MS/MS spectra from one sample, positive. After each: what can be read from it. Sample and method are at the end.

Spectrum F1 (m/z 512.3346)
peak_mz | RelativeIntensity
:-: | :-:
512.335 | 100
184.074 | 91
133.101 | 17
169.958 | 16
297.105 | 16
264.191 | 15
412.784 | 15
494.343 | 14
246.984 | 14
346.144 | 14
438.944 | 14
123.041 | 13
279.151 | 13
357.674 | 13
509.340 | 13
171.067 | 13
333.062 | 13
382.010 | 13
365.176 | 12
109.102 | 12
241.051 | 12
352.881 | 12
Tentative composition C24H51NO8P+. Much of the strong signal is not assigned to this ion. RT 6.5 min.

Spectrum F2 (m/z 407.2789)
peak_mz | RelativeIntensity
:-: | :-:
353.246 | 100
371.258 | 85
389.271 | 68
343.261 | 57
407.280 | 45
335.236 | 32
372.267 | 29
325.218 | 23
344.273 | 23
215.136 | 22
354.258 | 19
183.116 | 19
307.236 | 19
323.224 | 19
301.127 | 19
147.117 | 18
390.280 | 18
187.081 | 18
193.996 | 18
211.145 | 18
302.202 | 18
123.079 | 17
Losses from the precursor: H2O to 389.271. Ion C24H39O5+, likely [M+H]+ of C24H38O5; structure open. RT 6.7 min.

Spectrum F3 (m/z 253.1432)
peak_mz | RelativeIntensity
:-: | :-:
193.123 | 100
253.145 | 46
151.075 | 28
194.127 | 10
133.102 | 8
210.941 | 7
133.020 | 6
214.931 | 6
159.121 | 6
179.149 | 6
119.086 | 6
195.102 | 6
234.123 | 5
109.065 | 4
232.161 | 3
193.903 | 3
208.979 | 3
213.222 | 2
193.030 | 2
Losses from the precursor: C2H4O2 to 193.123. Tentative composition C14H21O4+. A better scan would help confirm this. RT 6.7 min.
Possible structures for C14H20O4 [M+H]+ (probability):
  dimethyl adamantane-1,3-dicarboxylate, COC(=O)C12CC3CC(C1)CC(C(=O)OC)(C3)C2 (8%)
  3-(2,4-dimethoxyphenyl)-4-methylpentanoic acid, COc1ccc(C(CC(=O)O)C(C)C)c(OC)c1 (3%)
  other (89%)

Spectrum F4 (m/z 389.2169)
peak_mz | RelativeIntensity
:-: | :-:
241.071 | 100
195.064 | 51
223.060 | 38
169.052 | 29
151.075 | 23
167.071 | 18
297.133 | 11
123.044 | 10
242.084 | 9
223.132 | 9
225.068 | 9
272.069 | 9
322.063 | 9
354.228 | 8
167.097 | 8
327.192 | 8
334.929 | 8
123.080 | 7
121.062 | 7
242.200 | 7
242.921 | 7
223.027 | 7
Tentative composition C19H33O8+. Much of the strong signal is not assigned to this ion. RT 6.8 min.

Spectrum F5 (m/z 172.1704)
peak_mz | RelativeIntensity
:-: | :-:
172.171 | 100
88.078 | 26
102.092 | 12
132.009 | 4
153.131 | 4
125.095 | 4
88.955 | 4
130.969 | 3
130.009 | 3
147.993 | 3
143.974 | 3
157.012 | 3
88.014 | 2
Tentative composition C10H22NO+. May be an in-source fragment. RT 6.8 min.

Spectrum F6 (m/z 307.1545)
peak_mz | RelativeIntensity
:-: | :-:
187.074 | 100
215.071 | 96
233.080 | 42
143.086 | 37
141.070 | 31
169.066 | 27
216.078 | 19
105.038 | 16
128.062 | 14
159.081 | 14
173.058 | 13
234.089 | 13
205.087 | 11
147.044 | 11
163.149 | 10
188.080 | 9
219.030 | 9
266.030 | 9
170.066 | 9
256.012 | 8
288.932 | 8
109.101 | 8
Ion C17H23O5+, likely [M+H]+ of C17H22O5; structure open. RT 6.9 min.

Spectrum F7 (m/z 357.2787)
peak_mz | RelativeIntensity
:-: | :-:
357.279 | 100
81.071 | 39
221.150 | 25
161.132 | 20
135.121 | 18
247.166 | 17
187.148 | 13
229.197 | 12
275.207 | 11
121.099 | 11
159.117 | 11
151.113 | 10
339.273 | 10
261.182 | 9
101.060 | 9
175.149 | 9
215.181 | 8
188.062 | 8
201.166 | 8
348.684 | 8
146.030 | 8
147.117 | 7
Ion formula C24H37O2+; adduct and structure open. RT 6.9 min.

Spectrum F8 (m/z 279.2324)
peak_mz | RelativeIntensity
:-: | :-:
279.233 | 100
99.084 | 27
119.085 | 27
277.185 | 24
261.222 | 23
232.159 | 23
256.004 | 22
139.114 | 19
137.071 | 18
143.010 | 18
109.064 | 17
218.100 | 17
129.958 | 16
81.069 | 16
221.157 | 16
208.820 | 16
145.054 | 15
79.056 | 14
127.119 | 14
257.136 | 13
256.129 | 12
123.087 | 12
Losses from the precursor: H2O to 261.222. Tentative composition C18H31O2+. Much of the strong signal is not assigned to this ion. RT 7.0 min.

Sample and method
Source: Mus musculus
Instrument: maXis 4G
Preparation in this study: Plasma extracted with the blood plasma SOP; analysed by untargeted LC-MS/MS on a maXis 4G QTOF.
Group: specific-pathogen-free mouse
Dataset: Nobel twin study blood plasma
Tags: blood, serum, twins, NAFLD, Cirrhosis
Repository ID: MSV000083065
